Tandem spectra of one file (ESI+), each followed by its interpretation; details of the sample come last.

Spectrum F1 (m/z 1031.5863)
strong (>30%): 480.276 498.293
medium (5-30%): 104.108 126.021 272.112 337.249 [C19H33N2O3+] 462.267 464.269 [C22H42NO7S+] 481.285 481.348 482.273 517.301 678.206 981.781
Assignment: Ion formula probably C52H91N2O14S2+. Likely class: Steroids and steroid derivatives. Elutes at 262 s.
Chance of each structure for C26H45NO7S [2M+H]+: taurohyocholic acid, CC(CCC(=O)NCCS(=O)(=O)O)C1CCC2C3C(O)C(O)C4CC(O)CCC4(C)C3CCC12C (0.08); Taurocholic acid, CC(CCC(=O)NCCS(=O)(=O)O)C1CCC2C3C(O)CC4CC(O)CCC4(C)C3CC(O)C12C (0.03); something else (0.89)

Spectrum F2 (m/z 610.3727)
strong (>30%): 184.073 [C5H15NO4P+]
medium (5-30%): 86.097 [C5H12N+] 104.105 125.001 143.032 153.965 185.078 198.107 199.054 216.129 252.005 [C10H7NO5P+] 252.131 295.965 449.025
Assignment: A weak lead: PC 21:1;O2, C29H56NO10P, [M+H]+. Elutes at 422 s.

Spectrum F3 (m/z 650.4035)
strong (>30%): 184.074 [C5H15NO4P+]
medium (5-30%): 62.990 87.103 104.109 185.075 198.051 [C5H13NO5P+] 222.102 232.110 [C10H19NO3P+] 253.066 345.271 389.891 496.338 [C24H51NO7P+] 591.339 593.017
Assignment: Ion formula probably C32H61NO10P+. Likely class: Glycerophospholipids. Elutes at 427 s.

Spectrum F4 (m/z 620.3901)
strong (>30%): 184.074 [C5H15NO4P+]
medium (5-30%): 86.102 122.157 212.114 261.035 [C6H14O9P+] 295.102 302.054 [C12H15O7P+•] 302.133 343.345 527.286 555.292 573.358 [C30H54O8P+ loss of CH5NO] 604.368 620.386 [precursor]
Assignment: Ion formula probably C31H59NO9P+. Elutes at 445 s.

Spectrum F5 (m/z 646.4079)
strong (>30%): 184.073 [C5H15NO4P+]
medium (5-30%): 151.076 [C9H11O2+] 166.048 185.095 [C13H13O+] 186.083 320.088 [C12H19NO7P+] 331.280 351.188 390.166 [C17H29NO7P+] 433.087 463.295 [C26H41NO6+•] 487.288 582.191 646.403 [precursor]
Assignment: Likely the lipid PS 27:1 (C33H62NO10P, [M+H-H2O]+). This scan alone may not settle the call. Elutes at 455 s.

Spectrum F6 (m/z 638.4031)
strong (>30%): 184.074 [C5H15NO4P+]
medium (5-30%): 124.934 125.003 184.141 264.274 280.262 [C18H34NO+] 289.204 302.152 [C14H25NO4P+] 342.297 373.230 457.165 477.360 [C29H49O5+] 575.976 636.421
Assignment: A weak lead: PS 25:0, C31H60NO10P, [M+H]+. Elutes at 464 s.

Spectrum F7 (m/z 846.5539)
strong (>30%): 184.074 [C5H15NO4P+]
medium (5-30%): 135.112 184.109 [C6H19NO3P+] 238.090 453.234 494.285 [C23H45NO8P+] 508.152 543.330 [C25H52O10P+] 549.025 625.501 [C37H69O7+] 631.097 663.467 689.482 799.427
Assignment: Ion formula probably C44H81NO12P+. This scan alone may not settle the call. Elutes at 476 s.

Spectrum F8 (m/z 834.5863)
strong (>30%): 184.074 [C5H15NO4P+]
medium (5-30%): 104.106 157.121 186.077 237.106 249.260 317.210 [C20H29O3+] 351.262 421.320 [C25H43NO4+•] 437.198 456.771 539.223 831.584 834.583 [precursor]
Assignment: Ion formula probably C44H85NO11P+. This scan alone may not settle the call. Elutes at 476 s.

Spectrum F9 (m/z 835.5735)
strong (>30%): 184.073 [C5H15NO4P+] 835.581 [precursor]
medium (5-30%): 93.070 [C7H9+] 156.994 175.128 185.075 218.121 257.994 363.259 377.253 [C19H37O7+] 483.243 538.406 567.236 814.567
Assignment: Ion formula probably C43H84N2O11P+. This scan alone may not settle the call. Elutes at 480 s.

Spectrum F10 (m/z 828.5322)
strong (>30%): 184.074 [C5H15NO4P+] 828.542 [precursor]
medium (5-30%): 119.053 172.080 196.775 305.189 331.102 374.121 [C12H25NO10P+] 387.292 646.469 687.473 [C41H68O6P+] 810.510 812.566 826.496
Assignment: Ion formula probably C44H79NO11P+. This scan alone may not settle the call. Elutes at 496 s.
Chance of each structure for C44H78NO11P [M+H]+: CCCCCC=CCC1C(=CC2OC2CCCC(=O)OC(COC(=O)CCCCCCCCCCCCCCC)COP(=O)([O-])OCC[N+](C)(C)C)C(=O)CC1O (0.27); CCC=CCC(O)C=CC1C2CC(OO2)C1CC=CCCCC(=O)OC(COC(=O)CCCCCCCCCCCCCCC)COP(=O)([O-])OCC[N+](C)(C)C (0.03); something else (0.70)

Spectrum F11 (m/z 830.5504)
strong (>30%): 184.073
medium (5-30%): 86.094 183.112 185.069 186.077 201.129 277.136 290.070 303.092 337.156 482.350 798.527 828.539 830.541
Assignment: Ion formula probably C44H81NO11P+. Elutes at 504 s.

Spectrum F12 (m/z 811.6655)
strong (>30%): 184.074 [C5H15NO4P+]
medium (5-30%): 104.102 109.100 119.087 125.001 [C2H6O4P+] 129.112 155.092 185.127 242.280 341.308 457.344 [C26H50O4P+] 627.537 628.535 650.575
Assignment: Likely the lipid SM 42:3;O2 (C47H91N2O6P, [M+H]+). Elutes at 530 s.

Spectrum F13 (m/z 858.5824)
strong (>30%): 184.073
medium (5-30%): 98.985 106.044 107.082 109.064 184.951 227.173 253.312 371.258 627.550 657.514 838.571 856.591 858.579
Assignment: Ion formula probably C46H85NO11P+. Elutes at 537 s.

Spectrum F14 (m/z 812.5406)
strong (>30%): 184.073 812.538 [precursor]
medium (5-30%): 146.986 341.306 [C21H41O3+] 605.562 627.538 [C41H71O4+] 629.473 630.483 751.526 [C41H77NaO8P+ loss of CH3NO2] 753.467 [C39H71NaO10P+ loss of C3H9N] 754.467 [C38H70NNaO10P+ loss of C4H10] 810.591
weak (<5%): 756.473 808.577
Assignment: Ion formula probably C42H80NNaO10P+. Likely class: Glycerophospholipids. Elutes at 541 s.

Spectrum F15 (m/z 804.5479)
strong (>30%): 184.073 [C5H15NO4P+]
medium (5-30%): 146.982 177.019 181.887 205.101 [C16H13+] 310.312 [C20H40NO+] 400.238 619.479 621.484 [C34H70O7P+] 622.488 729.517 745.480 [C43H70O8P+ loss of C3H9N] 746.485 [C43H71O8P+•] 804.550 [precursor]
Assignment: A weak lead: PC 38:7, C46H78NO8P, [M+H]+. This scan alone may not settle the call. Elutes at 569 s.

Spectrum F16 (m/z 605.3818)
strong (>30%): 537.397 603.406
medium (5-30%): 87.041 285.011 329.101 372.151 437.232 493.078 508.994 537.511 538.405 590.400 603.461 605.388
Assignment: Ion formula probably C38H53O6+. Some main peaks are unassigned, so the spectrum may be mixed. Elutes at 780 s.

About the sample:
Sample origin: Mus musculus
MS platform: maXis
Study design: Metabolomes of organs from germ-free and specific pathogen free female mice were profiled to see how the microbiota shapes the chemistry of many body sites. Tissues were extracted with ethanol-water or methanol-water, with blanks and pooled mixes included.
Sex: female
Method: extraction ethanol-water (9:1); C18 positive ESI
Extract: ethanol-water (9:1)
Health: healthy
Genotype: germ free
Project: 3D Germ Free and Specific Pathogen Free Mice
Tags: mouse
Repository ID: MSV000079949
